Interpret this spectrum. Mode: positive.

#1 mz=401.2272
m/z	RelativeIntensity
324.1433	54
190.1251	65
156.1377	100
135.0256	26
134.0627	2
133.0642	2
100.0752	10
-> By mass alone: 156.1377 C9H18NO+, 100.0752 C5H10NO+. It comes off at 11.0 min.

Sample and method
Source given for the study: environmental samples
Mass spectrometer: Q Exactive
Sample metadata: material: soil dissolved organic matter; extract: solid phase extraction (PPL), methanol; setting: Amazon rain-forest soil; method: C18 reverse phase, positive mode, Q Exactive
Dataset: Soil DOM
Repository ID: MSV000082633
